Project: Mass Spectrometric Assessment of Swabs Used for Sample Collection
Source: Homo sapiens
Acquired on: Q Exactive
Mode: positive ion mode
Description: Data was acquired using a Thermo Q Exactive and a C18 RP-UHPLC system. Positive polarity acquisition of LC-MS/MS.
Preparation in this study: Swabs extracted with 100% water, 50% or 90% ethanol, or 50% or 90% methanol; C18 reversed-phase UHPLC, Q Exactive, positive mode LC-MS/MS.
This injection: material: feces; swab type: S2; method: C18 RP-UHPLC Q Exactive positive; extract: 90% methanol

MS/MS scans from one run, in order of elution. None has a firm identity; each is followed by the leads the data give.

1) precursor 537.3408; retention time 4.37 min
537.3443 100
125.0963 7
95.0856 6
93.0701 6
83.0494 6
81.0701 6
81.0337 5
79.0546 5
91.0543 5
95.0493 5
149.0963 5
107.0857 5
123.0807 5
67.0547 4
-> Best ion formula, uncertain: C30H49O8+. Another ion of the same compound would help confirm this.
Peaks:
  m/z 67.0547 C5H7+
  m/z 79.0546 C6H7+
  m/z 81.0337 C5H5O+
  m/z 81.0701 C6H9+
  m/z 83.0494 C5H7O+
  m/z 91.0543 C7H7+
  m/z 93.0701 C7H9+
  m/z 95.0493 C6H7O+
  m/z 95.0856 C7H11+
  m/z 107.0857 C8H11+
  m/z 123.0807 C8H11O+
  m/z 125.0963 C8H13O+
  m/z 149.0963 C10H13O+
  m/z 537.3443 C30H49O8+ (precursor)

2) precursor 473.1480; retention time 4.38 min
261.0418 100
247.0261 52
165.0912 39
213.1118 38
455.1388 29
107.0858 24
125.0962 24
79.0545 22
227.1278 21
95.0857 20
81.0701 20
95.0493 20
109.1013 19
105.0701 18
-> Losses from the precursor: H2O to 455.1388. Small ions: 125.0962 C8H13O+, 109.1013 C8H13+, 107.0858 C8H11+, 105.0701 C8H9+, 95.0857 C7H11+, 95.0493 C6H7O+, 81.0701 C6H9+, 79.0545 C6H7+. Formula candidates: C30H21N2O4+ (96% of fragment height). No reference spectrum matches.

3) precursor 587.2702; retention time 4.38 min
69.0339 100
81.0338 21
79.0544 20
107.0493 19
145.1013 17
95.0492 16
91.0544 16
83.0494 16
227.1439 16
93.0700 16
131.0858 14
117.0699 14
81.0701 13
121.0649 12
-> C28H43O13+; most likely C28H42O13 as [M+H]+. No structure assigned.
Peaks:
  m/z 69.0339 C4H5O+
  m/z 79.0544 C6H7+
  m/z 81.0338 C5H5O+
  m/z 81.0701 C6H9+
  m/z 83.0494 C5H7O+
  m/z 91.0544 C7H7+
  m/z 93.0700 C7H9+
  m/z 95.0492 C6H7O+
  m/z 107.0493 C7H7O+
  m/z 117.0699 C9H9+
  m/z 121.0649 C8H9O+
  m/z 131.0858 C10H11+
  m/z 145.1013 C11H13+
  m/z 227.1439 C16H19O+

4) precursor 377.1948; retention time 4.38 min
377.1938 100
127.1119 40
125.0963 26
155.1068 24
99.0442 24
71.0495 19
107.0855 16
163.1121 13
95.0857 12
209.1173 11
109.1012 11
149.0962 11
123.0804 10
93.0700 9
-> Best ion formula, uncertain: C19H30NaO6+. Another ion of the same compound would help confirm this.
Peaks:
  m/z 71.0495 C4H7O+
  m/z 93.0700 C7H9+
  m/z 95.0857 C7H11+
  m/z 99.0442 C5H7O2+
  m/z 107.0855 C8H11+
  m/z 109.1012 C8H13+
  m/z 123.0804 C8H11O+
  m/z 125.0963 C8H13O+
  m/z 127.1119 C8H15O+
  m/z 149.0962 C10H13O+
  m/z 155.1068 C9H15O2+
  m/z 163.1121 C11H15O+
  m/z 209.1173 C12H17O3+
  m/z 377.1938 C19H30NaO6+ (precursor)

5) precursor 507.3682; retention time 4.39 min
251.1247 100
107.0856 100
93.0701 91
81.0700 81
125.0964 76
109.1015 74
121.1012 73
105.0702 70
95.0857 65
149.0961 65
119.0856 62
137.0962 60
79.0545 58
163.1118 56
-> C30H51O6+; most likely C30H50O6 as [M+H]+. No structure assigned.
Peaks:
  m/z 79.0545 C6H7+
  m/z 81.0700 C6H9+
  m/z 93.0701 C7H9+
  m/z 95.0857 C7H11+
  m/z 105.0702 C8H9+
  m/z 107.0856 C8H11+
  m/z 109.1015 C8H13+
  m/z 119.0856 C9H11+
  m/z 121.1012 C9H13+
  m/z 125.0964 C8H13O+
  m/z 137.0962 C9H13O+
  m/z 149.0961 C10H13O+
  m/z 163.1118 C11H15O+

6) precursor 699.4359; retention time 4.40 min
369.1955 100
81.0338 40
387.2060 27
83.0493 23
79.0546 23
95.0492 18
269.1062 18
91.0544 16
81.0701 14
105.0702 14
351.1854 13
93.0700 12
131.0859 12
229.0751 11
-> Small ions: 131.0859 C10H11+, 105.0702 C8H9+, 95.0492 C6H7O+, 93.0700 C7H9+, 91.0544 C7H7+, 83.0493 C5H7O+, 81.0701 C6H9+, 81.0338 C5H5O+, 79.0546 C6H7+. No formula scored well. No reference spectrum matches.

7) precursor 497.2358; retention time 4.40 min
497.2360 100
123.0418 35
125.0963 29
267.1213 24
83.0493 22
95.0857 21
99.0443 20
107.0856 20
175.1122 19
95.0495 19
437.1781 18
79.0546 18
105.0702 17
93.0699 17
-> Small ions: 125.0963 C8H13O+, 107.0856 C8H11+, 105.0702 C8H9+, 99.0443 C5H7O2+, 95.0857 C7H11+, 95.0495 C6H7O+, 93.0699 C7H9+, 83.0493 C5H7O+, 79.0546 C6H7+. Formula candidates: C23H38NaO10+ (100% of fragment height). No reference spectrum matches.

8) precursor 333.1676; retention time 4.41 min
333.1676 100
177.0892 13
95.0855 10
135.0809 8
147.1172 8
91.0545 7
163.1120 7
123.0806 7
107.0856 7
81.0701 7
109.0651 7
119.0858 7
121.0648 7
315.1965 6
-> Best ion formula, uncertain: C17H26NaO5+.
Peaks:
  m/z 81.0701 C6H9+
  m/z 91.0545 C7H7+
  m/z 95.0855 C7H11+
  m/z 107.0856 C8H11+
  m/z 109.0651 C7H9O+
  m/z 119.0858 C9H11+
  m/z 121.0648 C8H9O+
  m/z 123.0806 C8H11O+
  m/z 135.0809 C9H11O+
  m/z 147.1172 C11H15+
  m/z 163.1120 C11H15O+
  m/z 177.0892 C9H14NaO2+
  m/z 333.1676 C17H26NaO5+ (precursor)

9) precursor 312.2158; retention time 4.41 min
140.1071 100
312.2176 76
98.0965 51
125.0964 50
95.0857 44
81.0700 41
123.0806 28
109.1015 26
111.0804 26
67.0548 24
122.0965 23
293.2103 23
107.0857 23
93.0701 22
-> Best ion formula, uncertain: C17H30NO4+.
Peaks:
  m/z 67.0548 C5H7+
  m/z 81.0700 C6H9+
  m/z 93.0701 C7H9+
  m/z 95.0857 C7H11+
  m/z 98.0965 C6H12N+
  m/z 107.0857 C8H11+
  m/z 109.1015 C8H13+
  m/z 111.0804 C7H11O+
  m/z 122.0965 C8H12N+
  m/z 123.0806 C8H11O+
  m/z 125.0964 C8H13O+
  m/z 140.1071 C8H14NO+
  m/z 312.2176 C17H30NO4+ (precursor)

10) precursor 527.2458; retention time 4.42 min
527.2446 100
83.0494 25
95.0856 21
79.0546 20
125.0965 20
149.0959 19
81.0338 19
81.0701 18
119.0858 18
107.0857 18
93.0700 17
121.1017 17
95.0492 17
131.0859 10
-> Small ions: 131.0859 C10H11+, 125.0965 C8H13O+, 121.1017 C9H13+, 119.0858 C9H11+, 107.0857 C8H11+, 95.0856 C7H11+, 95.0492 C6H7O+, 93.0700 C7H9+, 83.0494 C5H7O+, 81.0701 C6H9+, 81.0338 C5H5O+, 79.0546 C6H7+. Formula candidates: C21H39N2O13+ (100% of fragment height). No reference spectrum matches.

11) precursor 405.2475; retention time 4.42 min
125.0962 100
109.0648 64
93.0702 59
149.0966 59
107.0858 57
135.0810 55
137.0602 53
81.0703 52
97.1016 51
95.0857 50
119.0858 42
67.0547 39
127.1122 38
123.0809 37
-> C20H37O8+; most likely C20H36O8 as [M+H]+. No structure assigned.
Peaks:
  m/z 67.0547 C5H7+
  m/z 81.0703 C6H9+
  m/z 93.0702 C7H9+
  m/z 95.0857 C7H11+
  m/z 97.1016 C7H13+
  m/z 107.0858 C8H11+
  m/z 109.0648 C7H9O+
  m/z 119.0858 C9H11+
  m/z 123.0809 C8H11O+
  m/z 125.0962 C8H13O+
  m/z 127.1122 C8H15O+
  m/z 135.0810 C9H11O+
  m/z 137.0602 C8H9O2+
  m/z 149.0966 C10H13O+

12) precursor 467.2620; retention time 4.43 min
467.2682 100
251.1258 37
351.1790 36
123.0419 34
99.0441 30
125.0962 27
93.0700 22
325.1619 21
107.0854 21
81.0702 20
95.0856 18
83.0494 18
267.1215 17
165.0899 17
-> Small ions: 125.0962 C8H13O+, 107.0854 C8H11+, 99.0441 C5H7O2+, 95.0856 C7H11+, 93.0700 C7H9+, 83.0494 C5H7O+, 81.0702 C6H9+. No formula scored well. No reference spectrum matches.

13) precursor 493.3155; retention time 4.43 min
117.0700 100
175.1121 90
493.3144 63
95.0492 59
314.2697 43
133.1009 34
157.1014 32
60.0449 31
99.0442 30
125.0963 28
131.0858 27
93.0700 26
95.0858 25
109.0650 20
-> Best ion formula, uncertain: C28H45O7+.
Peaks:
  m/z 93.0700 C7H9+
  m/z 95.0492 C6H7O+
  m/z 95.0858 C7H11+
  m/z 99.0442 C5H7O2+
  m/z 109.0650 C7H9O+
  m/z 117.0700 C9H9+
  m/z 125.0963 C8H13O+
  m/z 131.0858 C10H11+
  m/z 133.1009 C10H13+
  m/z 157.1014 C12H13+
  m/z 175.1121 C12H15O+
  m/z 493.3144 C28H45O7+ (precursor)

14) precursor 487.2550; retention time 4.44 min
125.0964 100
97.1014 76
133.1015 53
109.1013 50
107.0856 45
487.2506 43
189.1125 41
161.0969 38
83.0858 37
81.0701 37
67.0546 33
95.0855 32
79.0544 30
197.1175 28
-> Formula candidates: C24H39O10+ (100% of fragment height). Assuming C24H39O10+: fragment formulas: 197.1175 C11H17O3+, 189.1125 C9H17O4+, 161.0969 C11H13O+, 133.1015 C10H13+, 125.0964 C8H13O+, 109.1013 C8H13+, 107.0856 C8H11+, 97.1014 C7H13+, 95.0855 C7H11+, 83.0858 C6H11+, 81.0701 C6H9+, 79.0544 C6H7+, 67.0546 C5H7+. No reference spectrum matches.

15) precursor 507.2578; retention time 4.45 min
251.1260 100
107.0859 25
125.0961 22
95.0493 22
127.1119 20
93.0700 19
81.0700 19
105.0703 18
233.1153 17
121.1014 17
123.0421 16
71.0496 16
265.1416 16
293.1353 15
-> Small ions: 127.1119 C8H15O+, 125.0961 C8H13O+, 121.1014 C9H13+, 107.0859 C8H11+, 105.0703 C8H9+, 95.0493 C6H7O+, 93.0700 C7H9+, 81.0700 C6H9+, 71.0496 C4H7O+. Formula candidates: C25H40NaO9+ (100% of fragment height). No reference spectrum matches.

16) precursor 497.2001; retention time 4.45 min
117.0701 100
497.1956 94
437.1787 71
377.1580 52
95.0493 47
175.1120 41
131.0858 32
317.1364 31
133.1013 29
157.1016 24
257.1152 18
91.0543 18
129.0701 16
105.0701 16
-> Losses from the precursor: C2H4O2 to 437.1787, C6H12O6 to 317.1364. Small ions: 157.1016 C12H13+, 133.1013 C10H13+, 131.0858 C10H11+, 129.0701 C10H9+, 117.0701 C9H9+, 105.0701 C8H9+, 95.0493 C6H7O+, 91.0543 C7H7+. Formula candidates: C22H34NaO11+ (94% of fragment height). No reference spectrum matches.

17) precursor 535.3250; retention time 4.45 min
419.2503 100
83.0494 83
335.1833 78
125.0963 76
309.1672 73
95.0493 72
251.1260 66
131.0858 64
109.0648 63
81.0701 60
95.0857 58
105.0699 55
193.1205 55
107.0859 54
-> Small ions: 131.0858 C10H11+, 125.0963 C8H13O+, 109.0648 C7H9O+, 107.0859 C8H11+, 105.0699 C8H9+, 95.0857 C7H11+, 95.0493 C6H7O+, 83.0494 C5H7O+, 81.0701 C6H9+. No formula scored well. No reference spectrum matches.

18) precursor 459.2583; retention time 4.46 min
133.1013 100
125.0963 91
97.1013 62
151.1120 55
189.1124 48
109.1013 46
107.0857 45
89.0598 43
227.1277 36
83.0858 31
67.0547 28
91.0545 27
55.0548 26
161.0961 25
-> Best ion formula, uncertain: C23H39O9+.
Peaks:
  m/z 55.0548 C4H7+
  m/z 67.0547 C5H7+
  m/z 83.0858 C6H11+
  m/z 89.0598 C4H9O2+
  m/z 91.0545 C7H7+
  m/z 97.1013 C7H13+
  m/z 107.0857 C8H11+
  m/z 109.1013 C8H13+
  m/z 125.0963 C8H13O+
  m/z 133.1013 C10H13+
  m/z 151.1120 C10H15O+
  m/z 161.0961 C11H13O+
  m/z 189.1124 C9H17O4+
  m/z 227.1277 C12H19O4+

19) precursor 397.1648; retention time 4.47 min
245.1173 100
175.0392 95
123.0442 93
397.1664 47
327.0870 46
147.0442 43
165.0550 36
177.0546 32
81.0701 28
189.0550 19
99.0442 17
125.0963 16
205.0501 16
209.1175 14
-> Best ion formula, uncertain: C23H25O6+.
Peaks:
  m/z 81.0701 C6H9+
  m/z 99.0442 C5H7O2+
  m/z 123.0442 C7H7O2+
  m/z 125.0963 C8H13O+
  m/z 147.0442 C9H7O2+
  m/z 165.0550 C9H9O3+
  m/z 175.0392 C10H7O3+
  m/z 177.0546 C10H9O3+
  m/z 189.0550 C11H9O3+
  m/z 205.0501 C11H9O4+
  m/z 209.1175 C12H17O3+
  m/z 245.1173 C15H17O3+
  m/z 327.0870 C18H15O6+ loss of C5H10
  m/z 397.1664 C23H25O6+ (precursor)

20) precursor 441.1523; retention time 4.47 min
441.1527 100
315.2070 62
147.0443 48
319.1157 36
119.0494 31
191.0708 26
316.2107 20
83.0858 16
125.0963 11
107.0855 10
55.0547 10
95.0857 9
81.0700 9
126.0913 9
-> C22H26NaO8+; most likely C22H26O8 as [M+Na]+. No structure assigned.
Peaks:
  m/z 55.0547 C4H7+
  m/z 81.0700 C6H9+
  m/z 83.0858 C6H11+
  m/z 95.0857 C7H11+
  m/z 107.0855 C8H11+
  m/z 119.0494 C8H7O+
  m/z 125.0963 C8H13O+
  m/z 147.0443 C9H7O2+
  m/z 191.0708 C11H11O3+
  m/z 319.1157 C15H20NaO6+
  m/z 441.1527 C22H26NaO8+ (precursor)

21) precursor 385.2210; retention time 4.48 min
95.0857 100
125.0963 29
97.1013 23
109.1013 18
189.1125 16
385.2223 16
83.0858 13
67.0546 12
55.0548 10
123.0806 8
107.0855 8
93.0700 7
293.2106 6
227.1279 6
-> Best ion formula, uncertain: C20H33O7+. This scan alone may not settle the call.
Peaks:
  m/z 55.0548 C4H7+
  m/z 67.0546 C5H7+
  m/z 83.0858 C6H11+
  m/z 93.0700 C7H9+
  m/z 95.0857 C7H11+
  m/z 97.1013 C7H13+
  m/z 107.0855 C8H11+
  m/z 109.1013 C8H13+
  m/z 123.0806 C8H11O+
  m/z 125.0963 C8H13O+
  m/z 189.1125 C9H17O4+
  m/z 227.1279 C12H19O4+
  m/z 293.2106 C18H29O3+ loss of C2H4O4
  m/z 385.2223 C20H33O7+ (precursor)

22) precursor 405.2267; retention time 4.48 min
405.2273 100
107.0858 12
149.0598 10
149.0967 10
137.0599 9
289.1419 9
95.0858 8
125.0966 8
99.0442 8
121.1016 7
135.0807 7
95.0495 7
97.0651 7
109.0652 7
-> C23H33O6+; most likely C23H32O6 as [M+H]+. No structure assigned.
Peaks:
  m/z 95.0495 C6H7O+
  m/z 95.0858 C7H11+
  m/z 97.0651 C6H9O+
  m/z 99.0442 C5H7O2+
  m/z 107.0858 C8H11+
  m/z 109.0652 C7H9O+
  m/z 121.1016 C9H13+
  m/z 125.0966 C8H13O+
  m/z 135.0807 C9H11O+
  m/z 137.0599 C8H9O2+
  m/z 149.0598 C9H9O2+
  m/z 149.0967 C10H13O+
  m/z 405.2273 C23H33O6+ (precursor)

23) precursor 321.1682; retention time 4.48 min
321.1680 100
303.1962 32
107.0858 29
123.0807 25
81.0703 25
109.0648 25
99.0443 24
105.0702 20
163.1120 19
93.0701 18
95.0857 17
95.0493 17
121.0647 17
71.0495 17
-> Best ion formula, uncertain: C16H26NaO5+. Another ion of the same compound would help confirm this.
Peaks:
  m/z 71.0495 C4H7O+
  m/z 81.0703 C6H9+
  m/z 93.0701 C7H9+
  m/z 95.0493 C6H7O+
  m/z 95.0857 C7H11+
  m/z 99.0443 C5H7O2+
  m/z 105.0702 C8H9+
  m/z 107.0858 C8H11+
  m/z 109.0648 C7H9O+
  m/z 121.0647 C8H9O+
  m/z 123.0807 C8H11O+
  m/z 163.1120 C11H15O+
  m/z 321.1680 C16H26NaO5+ (precursor)

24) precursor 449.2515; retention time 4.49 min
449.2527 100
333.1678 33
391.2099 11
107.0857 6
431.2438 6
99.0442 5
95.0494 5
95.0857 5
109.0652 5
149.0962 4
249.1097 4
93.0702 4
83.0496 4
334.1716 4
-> Best ion formula, uncertain: C23H38NaO7+. This scan alone may not settle the call.
Peaks:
  m/z 83.0496 C5H7O+
  m/z 93.0702 C7H9+
  m/z 95.0494 C6H7O+
  m/z 95.0857 C7H11+
  m/z 99.0442 C5H7O2+
  m/z 107.0857 C8H11+
  m/z 109.0652 C7H9O+
  m/z 149.0962 C10H13O+
  m/z 249.1097 C12H18NaO4+
  m/z 333.1678 C17H26NaO5+
  m/z 391.2099 C20H32NaO6+ loss of C3H6O
  m/z 449.2527 C23H38NaO7+ (precursor)

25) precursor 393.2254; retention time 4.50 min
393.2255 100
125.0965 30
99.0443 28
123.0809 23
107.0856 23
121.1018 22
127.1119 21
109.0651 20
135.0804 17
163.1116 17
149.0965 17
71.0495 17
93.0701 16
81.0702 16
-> C20H34NaO6+; most likely C20H34O6 as [M+Na]+. No structure assigned.
Peaks:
  m/z 71.0495 C4H7O+
  m/z 81.0702 C6H9+
  m/z 93.0701 C7H9+
  m/z 99.0443 C5H7O2+
  m/z 107.0856 C8H11+
  m/z 109.0651 C7H9O+
  m/z 121.1018 C9H13+
  m/z 123.0809 C8H11O+
  m/z 125.0965 C8H13O+
  m/z 127.1119 C8H15O+
  m/z 135.0804 C9H11O+
  m/z 149.0965 C10H13O+
  m/z 163.1116 C11H15O+
  m/z 393.2255 C20H34NaO6+ (precursor)

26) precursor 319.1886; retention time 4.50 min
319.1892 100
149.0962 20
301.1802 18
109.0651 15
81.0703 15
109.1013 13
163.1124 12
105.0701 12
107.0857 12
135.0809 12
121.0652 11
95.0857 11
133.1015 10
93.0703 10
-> Small ions: 163.1124 C11H15O+, 149.0962 C10H13O+, 135.0809 C9H11O+, 133.1015 C10H13+, 121.0652 C8H9O+, 109.1013 C8H13+, 109.0651 C7H9O+, 107.0857 C8H11+, 105.0701 C8H9+, 95.0857 C7H11+, 93.0703 C7H9+, 81.0703 C6H9+. No formula scored well. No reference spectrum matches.

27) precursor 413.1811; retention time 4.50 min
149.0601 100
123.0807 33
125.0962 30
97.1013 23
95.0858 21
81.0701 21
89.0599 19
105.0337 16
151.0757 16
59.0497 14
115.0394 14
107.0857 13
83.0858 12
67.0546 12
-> C20H29O9+; most likely C20H28O9 as [M+H]+. No structure assigned. This scan alone may not settle the call.
Peaks:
  m/z 59.0497 C3H7O+
  m/z 67.0546 C5H7+
  m/z 81.0701 C6H9+
  m/z 83.0858 C6H11+
  m/z 89.0599 C4H9O2+
  m/z 95.0858 C7H11+
  m/z 97.1013 C7H13+
  m/z 105.0337 C7H5O+
  m/z 107.0857 C8H11+
  m/z 115.0394 C5H7O3+
  m/z 123.0807 C8H11O+
  m/z 125.0962 C8H13O+
  m/z 149.0601 C9H9O2+
  m/z 151.0757 C9H11O2+

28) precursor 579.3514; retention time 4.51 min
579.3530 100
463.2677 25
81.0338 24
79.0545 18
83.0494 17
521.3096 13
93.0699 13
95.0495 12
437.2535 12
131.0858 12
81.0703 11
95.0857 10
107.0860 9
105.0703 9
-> Small ions: 131.0858 C10H11+, 107.0860 C8H11+, 105.0703 C8H9+, 95.0857 C7H11+, 95.0495 C6H7O+, 93.0699 C7H9+, 83.0494 C5H7O+, 81.0703 C6H9+, 81.0338 C5H5O+, 79.0545 C6H7+. No formula scored well. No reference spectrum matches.

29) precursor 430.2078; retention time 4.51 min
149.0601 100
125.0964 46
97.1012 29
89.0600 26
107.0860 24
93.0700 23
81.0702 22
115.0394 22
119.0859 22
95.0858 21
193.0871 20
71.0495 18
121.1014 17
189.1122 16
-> C20H32NO9+; most likely C20H28O9 as [M+NH4]+. No structure assigned. Likely class: Benzene and substituted derivatives. This scan alone may not settle the call.
Peaks:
  m/z 71.0495 C4H7O+
  m/z 81.0702 C6H9+
  m/z 89.0600 C4H9O2+
  m/z 93.0700 C7H9+
  m/z 95.0858 C7H11+
  m/z 97.1012 C7H13+
  m/z 107.0860 C8H11+
  m/z 115.0394 C5H7O3+
  m/z 119.0859 C9H11+
  m/z 121.1014 C9H13+
  m/z 125.0964 C8H13O+
  m/z 149.0601 C9H9O2+
  m/z 189.1122 C9H17O4+
  m/z 193.0871 C11H13O3+
